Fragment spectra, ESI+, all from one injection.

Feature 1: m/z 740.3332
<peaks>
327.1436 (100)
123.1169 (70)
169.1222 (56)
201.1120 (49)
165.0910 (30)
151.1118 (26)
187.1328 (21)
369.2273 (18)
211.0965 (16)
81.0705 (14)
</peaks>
Ion C32H54NO18+, likely [M+NH4]+ of C32H50O18; structure open. Confidence 0.79. RT 305 s.
Annotated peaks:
- 81.0705 C6H9+
- 123.1169 C9H15+
- 151.1118 C10H15O+
- 165.0910 C10H13O2+
- 169.1222 C10H17O2+
- 187.1328 C10H19O3+
- 201.1120 C10H17O4+
- 211.0965 C11H15O4+
- 369.2273 C20H33O6+

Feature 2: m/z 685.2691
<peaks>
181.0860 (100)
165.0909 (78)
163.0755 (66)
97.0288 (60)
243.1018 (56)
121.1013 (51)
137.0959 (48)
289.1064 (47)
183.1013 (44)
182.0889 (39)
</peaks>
Tentative composition C32H45O16+. Confidence 0.82. RT 305 s.
Annotated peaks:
- 97.0288 C5H5O2+
- 121.1013 C9H13+
- 137.0959 C9H13O+
- 163.0755 C10H11O2+
- 165.0909 C10H13O2+
- 181.0860 C10H13O3+
- 183.1013 C10H15O3+
- 243.1018 C15H15O3+

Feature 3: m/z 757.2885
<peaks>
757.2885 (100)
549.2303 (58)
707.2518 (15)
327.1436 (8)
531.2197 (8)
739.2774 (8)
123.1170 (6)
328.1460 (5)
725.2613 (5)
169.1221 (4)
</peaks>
Ranked ion formulas (unconfirmed): C38H46N4NaO9S+ 0.10. By mass alone: 123.1170 C9H15+. RT 305 s.

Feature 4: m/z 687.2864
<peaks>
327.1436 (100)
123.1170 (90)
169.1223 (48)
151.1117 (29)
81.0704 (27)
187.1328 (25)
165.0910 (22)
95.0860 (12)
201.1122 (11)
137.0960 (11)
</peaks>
By mass alone: 123.1170 C9H15+, 95.0860 C7H11+, 81.0704 C6H9+. RT 306 s.

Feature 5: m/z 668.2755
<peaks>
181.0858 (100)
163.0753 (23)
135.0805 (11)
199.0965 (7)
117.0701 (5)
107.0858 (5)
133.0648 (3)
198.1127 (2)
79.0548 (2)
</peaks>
Ranked ion formulas (unconfirmed): C28H46NO17+ 0.88. If right, neutral C28H42O17, [M+NH4]+. Under C28H46NO17+: fragment formulas: 199.0965 C10H15O4+, 181.0858 C10H13O3+, 163.0753 C10H11O2+, 135.0805 C9H11O+, 117.0701 C9H9+, 107.0858 C8H11+. RT 307 s.

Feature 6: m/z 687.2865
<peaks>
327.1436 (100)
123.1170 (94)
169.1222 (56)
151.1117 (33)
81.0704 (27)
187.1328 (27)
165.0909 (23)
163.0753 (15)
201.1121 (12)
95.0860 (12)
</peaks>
By mass alone: 123.1170 C9H15+, 95.0860 C7H11+, 81.0704 C6H9+. RT 308 s.

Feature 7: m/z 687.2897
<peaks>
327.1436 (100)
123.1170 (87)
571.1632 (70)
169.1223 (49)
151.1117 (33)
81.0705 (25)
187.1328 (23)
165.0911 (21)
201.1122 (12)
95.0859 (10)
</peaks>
By mass alone: 123.1170 C9H15+, 95.0859 C7H11+, 81.0705 C6H9+. RT 309 s.

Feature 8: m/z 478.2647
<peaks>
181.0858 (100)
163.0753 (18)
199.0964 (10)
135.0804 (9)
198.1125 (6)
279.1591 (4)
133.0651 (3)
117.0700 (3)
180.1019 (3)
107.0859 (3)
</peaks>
Tentative composition C22H40NO10+. Confidence 0.78. RT 309 s.
Annotated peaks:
- 135.0804 C9H11O+
- 163.0753 C10H11O2+
- 181.0858 C10H13O3+
- 198.1125 C10H16NO3+
- 199.0964 C10H15O4+

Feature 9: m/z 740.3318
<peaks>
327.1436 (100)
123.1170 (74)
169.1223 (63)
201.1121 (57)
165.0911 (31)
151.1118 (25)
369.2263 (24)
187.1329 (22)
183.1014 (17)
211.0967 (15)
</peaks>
Ion C32H54NO18+, likely [M+NH4]+ of C32H50O18; structure open. Confidence 0.79. RT 309 s.
Annotated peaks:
- 123.1170 C9H15+
- 151.1118 C10H15O+
- 165.0911 C10H13O2+
- 169.1223 C10H17O2+
- 183.1014 C10H15O3+
- 187.1329 C10H19O3+
- 201.1121 C10H17O4+
- 211.0967 C11H15O4+

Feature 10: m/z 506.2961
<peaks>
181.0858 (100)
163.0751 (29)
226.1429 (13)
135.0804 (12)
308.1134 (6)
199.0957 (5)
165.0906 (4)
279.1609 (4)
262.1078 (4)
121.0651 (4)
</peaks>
Tentative composition C24H44NO10+. This spectrum alone may not be enough to confirm it. Confidence 0.65. RT 310 s.
Annotated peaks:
- 121.0651 C8H9O+
- 135.0804 C9H11O+
- 163.0751 C10H11O2+
- 181.0858 C10H13O3+
- 262.1078 C14H16NO4+

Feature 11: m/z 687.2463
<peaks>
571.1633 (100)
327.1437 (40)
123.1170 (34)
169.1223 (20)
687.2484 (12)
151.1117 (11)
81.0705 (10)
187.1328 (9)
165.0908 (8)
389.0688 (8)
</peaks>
Ion C29H44NaO17+, likely [M+Na]+ of C29H44O17; structure open. Likely class: Prenol lipids. This ion alone may not settle the call. Confidence 0.79. RT 310 s.
Annotated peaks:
- 81.0705 C6H9+
- 123.1170 C9H15+
- 151.1117 C10H15O+
- 165.0908 C10H13O2+
- 169.1223 C10H17O2+
- 187.1328 C10H19O3+
- 571.1633 C23H32NaO15+
- 687.2484 C29H44NaO17+ precursor

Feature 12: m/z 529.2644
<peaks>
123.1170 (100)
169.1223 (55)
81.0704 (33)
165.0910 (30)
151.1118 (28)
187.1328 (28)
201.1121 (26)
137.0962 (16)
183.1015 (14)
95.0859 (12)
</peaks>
Ion C26H41O11+, likely [M+H]+ of C26H40O11; structure open. Confidence 0.81. RT 311 s.
Annotated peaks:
- 81.0704 C6H9+
- 95.0859 C7H11+
- 123.1170 C9H15+
- 137.0962 C9H13O+
- 151.1118 C10H15O+
- 165.0910 C10H13O2+
- 169.1223 C10H17O2+
- 183.1015 C10H15O3+
- 187.1328 C10H19O3+
- 201.1121 C10H17O4+

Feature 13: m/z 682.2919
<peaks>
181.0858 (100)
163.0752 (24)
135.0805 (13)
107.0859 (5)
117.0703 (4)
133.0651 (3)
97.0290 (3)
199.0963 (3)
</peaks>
Ion C29H48NO17+, likely [M+NH4]+ of C29H44O17; structure open. Likely class: Prenol lipids. Confidence 0.87. RT 312 s.
Annotated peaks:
- 107.0859 C8H11+
- 117.0703 C9H9+
- 135.0805 C9H11O+
- 163.0752 C10H11O2+
- 181.0858 C10H13O3+

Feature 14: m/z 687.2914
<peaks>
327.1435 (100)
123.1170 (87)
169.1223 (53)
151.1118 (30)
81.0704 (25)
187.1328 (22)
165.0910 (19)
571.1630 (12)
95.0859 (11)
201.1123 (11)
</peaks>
By mass alone: 123.1170 C9H15+, 95.0859 C7H11+, 81.0704 C6H9+. RT 312 s.

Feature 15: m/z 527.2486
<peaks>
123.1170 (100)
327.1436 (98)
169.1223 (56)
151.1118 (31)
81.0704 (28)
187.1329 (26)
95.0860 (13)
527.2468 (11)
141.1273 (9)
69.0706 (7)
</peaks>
Tentative composition C26H39O11+. Confidence 0.82. RT 312 s.
Annotated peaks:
- 69.0706 C5H9+
- 81.0704 C6H9+
- 95.0860 C7H11+
- 123.1170 C9H15+
- 141.1273 C9H17O+
- 151.1118 C10H15O+
- 169.1223 C10H17O2+
- 187.1329 C10H19O3+
- 527.2468 C26H39O11+ precursor

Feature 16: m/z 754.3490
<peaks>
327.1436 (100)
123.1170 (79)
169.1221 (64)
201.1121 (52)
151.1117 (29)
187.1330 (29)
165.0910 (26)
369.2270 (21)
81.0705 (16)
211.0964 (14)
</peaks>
Tentative composition C33H56NO18+. Confidence 0.67. RT 312 s.
Annotated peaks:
- 81.0705 C6H9+
- 123.1170 C9H15+
- 151.1117 C10H15O+
- 165.0910 C10H13O2+
- 169.1221 C10H17O2+
- 187.1330 C10H19O3+
- 201.1121 C10H17O4+
- 211.0964 C11H15O4+

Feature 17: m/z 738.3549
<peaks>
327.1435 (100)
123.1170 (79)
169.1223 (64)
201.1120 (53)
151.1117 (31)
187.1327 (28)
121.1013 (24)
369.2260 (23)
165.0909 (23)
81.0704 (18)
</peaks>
Ion C33H56NO17+, likely [M+NH4]+ of C33H52O17; structure open. Confidence 0.79. RT 313 s.
Annotated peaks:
- 81.0704 C6H9+
- 121.1013 C9H13+
- 123.1170 C9H15+
- 151.1117 C10H15O+
- 165.0909 C10H13O2+
- 169.1223 C10H17O2+
- 187.1327 C10H19O3+
- 201.1120 C10H17O4+

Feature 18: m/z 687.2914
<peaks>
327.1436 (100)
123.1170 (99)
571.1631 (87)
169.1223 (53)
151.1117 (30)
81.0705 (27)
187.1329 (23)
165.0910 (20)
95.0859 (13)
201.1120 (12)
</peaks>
By mass alone: 123.1170 C9H15+, 95.0859 C7H11+, 81.0705 C6H9+. RT 313 s.

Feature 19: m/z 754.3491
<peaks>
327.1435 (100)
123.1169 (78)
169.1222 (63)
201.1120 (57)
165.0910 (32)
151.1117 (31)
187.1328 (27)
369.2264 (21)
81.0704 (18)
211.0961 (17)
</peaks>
Tentative composition C33H56NO18+. Confidence 0.67. RT 313 s.
Annotated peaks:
- 81.0704 C6H9+
- 123.1169 C9H15+
- 151.1117 C10H15O+
- 165.0910 C10H13O2+
- 169.1222 C10H17O2+
- 187.1328 C10H19O3+
- 201.1120 C10H17O4+

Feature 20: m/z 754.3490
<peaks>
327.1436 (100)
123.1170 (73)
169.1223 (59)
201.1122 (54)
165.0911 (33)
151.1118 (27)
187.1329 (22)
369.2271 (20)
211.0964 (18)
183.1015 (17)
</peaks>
Tentative composition C33H56NO18+. Confidence 0.67. RT 314 s.
Annotated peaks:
- 123.1170 C9H15+
- 151.1118 C10H15O+
- 165.0911 C10H13O2+
- 169.1223 C10H17O2+
- 183.1015 C10H15O3+
- 187.1329 C10H19O3+
- 201.1122 C10H17O4+
- 211.0964 C11H15O4+
- 369.2271 C20H33O6+

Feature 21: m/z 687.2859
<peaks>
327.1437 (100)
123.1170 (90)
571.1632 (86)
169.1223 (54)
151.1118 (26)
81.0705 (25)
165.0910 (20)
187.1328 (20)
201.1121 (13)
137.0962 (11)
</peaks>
By mass alone: 123.1170 C9H15+, 81.0705 C6H9+. RT 314 s.

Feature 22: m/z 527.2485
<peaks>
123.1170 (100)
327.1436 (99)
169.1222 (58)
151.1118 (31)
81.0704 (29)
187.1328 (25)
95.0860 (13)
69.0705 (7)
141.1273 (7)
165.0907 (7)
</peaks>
Tentative composition C26H39O11+. Confidence 0.82. RT 315 s.
Annotated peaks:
- 69.0705 C5H9+
- 81.0704 C6H9+
- 95.0860 C7H11+
- 123.1170 C9H15+
- 141.1273 C9H17O+
- 151.1118 C10H15O+
- 165.0907 C10H13O2+
- 169.1222 C10H17O2+
- 187.1328 C10H19O3+

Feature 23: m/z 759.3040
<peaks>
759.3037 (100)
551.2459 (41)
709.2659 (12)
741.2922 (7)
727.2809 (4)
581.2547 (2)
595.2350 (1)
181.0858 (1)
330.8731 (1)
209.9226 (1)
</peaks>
Ranked ion formulas (unconfirmed): C42H47O13+ 0.45. RT 315 s.

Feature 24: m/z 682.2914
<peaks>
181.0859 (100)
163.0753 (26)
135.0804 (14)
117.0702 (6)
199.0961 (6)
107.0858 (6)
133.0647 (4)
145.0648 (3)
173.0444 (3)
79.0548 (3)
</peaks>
Ion C29H48NO17+, likely [M+NH4]+ of C29H44O17; structure open. Likely class: Prenol lipids. Confidence 0.87. RT 315 s.
Annotated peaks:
- 107.0858 C8H11+
- 117.0702 C9H9+
- 135.0804 C9H11O+
- 163.0753 C10H11O2+
- 181.0859 C10H13O3+

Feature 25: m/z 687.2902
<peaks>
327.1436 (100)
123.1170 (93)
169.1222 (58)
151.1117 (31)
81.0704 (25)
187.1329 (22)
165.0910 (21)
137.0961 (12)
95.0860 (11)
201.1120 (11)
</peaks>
By mass alone: 123.1170 C9H15+, 95.0860 C7H11+, 81.0704 C6H9+. RT 316 s.

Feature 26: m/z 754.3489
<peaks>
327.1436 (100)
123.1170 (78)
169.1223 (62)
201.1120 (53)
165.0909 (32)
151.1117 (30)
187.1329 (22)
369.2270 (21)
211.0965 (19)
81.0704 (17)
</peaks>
Tentative composition C33H56NO18+. Confidence 0.67. RT 316 s.
Annotated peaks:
- 81.0704 C6H9+
- 123.1170 C9H15+
- 151.1117 C10H15O+
- 165.0909 C10H13O2+
- 169.1223 C10H17O2+
- 187.1329 C10H19O3+
- 201.1120 C10H17O4+
- 211.0965 C11H15O4+
- 369.2270 C20H33O6+

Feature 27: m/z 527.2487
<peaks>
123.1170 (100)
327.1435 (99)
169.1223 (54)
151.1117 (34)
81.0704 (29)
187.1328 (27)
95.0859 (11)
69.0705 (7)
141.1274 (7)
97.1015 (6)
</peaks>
Tentative composition C26H39O11+. Confidence 0.82. RT 316 s.
Annotated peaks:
- 69.0705 C5H9+
- 81.0704 C6H9+
- 95.0859 C7H11+
- 97.1015 C7H13+
- 123.1170 C9H15+
- 141.1274 C9H17O+
- 151.1117 C10H15O+
- 169.1223 C10H17O2+
- 187.1328 C10H19O3+

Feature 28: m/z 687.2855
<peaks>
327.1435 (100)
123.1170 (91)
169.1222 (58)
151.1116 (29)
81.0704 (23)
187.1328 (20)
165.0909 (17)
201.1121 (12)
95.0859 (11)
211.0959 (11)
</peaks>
By mass alone: 123.1170 C9H15+, 95.0859 C7H11+, 81.0704 C6H9+. RT 317 s.

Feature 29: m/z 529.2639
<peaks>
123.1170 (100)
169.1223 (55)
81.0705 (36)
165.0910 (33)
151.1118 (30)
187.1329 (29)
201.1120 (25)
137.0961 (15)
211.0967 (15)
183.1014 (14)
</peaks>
Ion C26H41O11+, likely [M+H]+ of C26H40O11; structure open. Confidence 0.81. RT 317 s.
Annotated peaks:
- 81.0705 C6H9+
- 123.1170 C9H15+
- 137.0961 C9H13O+
- 151.1118 C10H15O+
- 165.0910 C10H13O2+
- 169.1223 C10H17O2+
- 183.1014 C10H15O3+
- 187.1329 C10H19O3+
- 201.1120 C10H17O4+
- 211.0967 C11H15O4+

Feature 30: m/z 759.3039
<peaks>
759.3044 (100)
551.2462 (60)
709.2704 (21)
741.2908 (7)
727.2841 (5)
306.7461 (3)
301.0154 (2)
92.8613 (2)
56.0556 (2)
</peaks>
Ranked ion formulas (unconfirmed): C33H52NaO18+ 0.84; C28H56O21P+ 0.12. If right, neutral C33H52O18, [M+Na]+. Under C33H52NaO18+: fragments: 727.2841 C32H48NaO17+, 551.2462 C26H40NaO11+. RT 317 s.

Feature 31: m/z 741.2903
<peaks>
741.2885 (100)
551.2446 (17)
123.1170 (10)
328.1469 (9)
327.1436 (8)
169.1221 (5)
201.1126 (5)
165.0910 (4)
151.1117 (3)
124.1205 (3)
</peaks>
By mass alone: 123.1170 C9H15+. RT 317 s.

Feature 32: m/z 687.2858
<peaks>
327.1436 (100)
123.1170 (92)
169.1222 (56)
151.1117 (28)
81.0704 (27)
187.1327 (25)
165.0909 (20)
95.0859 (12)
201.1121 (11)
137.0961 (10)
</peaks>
By mass alone: 123.1170 C9H15+, 95.0859 C7H11+, 81.0704 C6H9+. RT 318 s.

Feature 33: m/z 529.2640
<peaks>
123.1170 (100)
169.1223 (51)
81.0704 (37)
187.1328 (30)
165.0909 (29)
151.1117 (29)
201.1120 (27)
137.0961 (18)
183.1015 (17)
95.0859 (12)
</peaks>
Ion C26H41O11+, likely [M+H]+ of C26H40O11; structure open. Confidence 0.81. RT 318 s.
Annotated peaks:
- 81.0704 C6H9+
- 95.0859 C7H11+
- 123.1170 C9H15+
- 137.0961 C9H13O+
- 151.1117 C10H15O+
- 165.0909 C10H13O2+
- 169.1223 C10H17O2+
- 183.1015 C10H15O3+
- 187.1328 C10H19O3+
- 201.1120 C10H17O4+

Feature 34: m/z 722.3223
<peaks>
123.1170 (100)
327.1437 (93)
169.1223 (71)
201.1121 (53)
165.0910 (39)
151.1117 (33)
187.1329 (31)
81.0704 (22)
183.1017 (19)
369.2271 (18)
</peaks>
Ion C32H52NO17+, likely [M+NH4]+ of C32H48O17; structure open. Confidence 0.82. RT 319 s.
Annotated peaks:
- 81.0704 C6H9+
- 123.1170 C9H15+
- 151.1117 C10H15O+
- 165.0910 C10H13O2+
- 169.1223 C10H17O2+
- 183.1017 C10H15O3+
- 187.1329 C10H19O3+
- 201.1121 C10H17O4+
- 327.1437 C16H23O7+
- 369.2271 C20H33O6+

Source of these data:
Species: Valeriana officinalis
MS platform: Orbitrap Fusion
Study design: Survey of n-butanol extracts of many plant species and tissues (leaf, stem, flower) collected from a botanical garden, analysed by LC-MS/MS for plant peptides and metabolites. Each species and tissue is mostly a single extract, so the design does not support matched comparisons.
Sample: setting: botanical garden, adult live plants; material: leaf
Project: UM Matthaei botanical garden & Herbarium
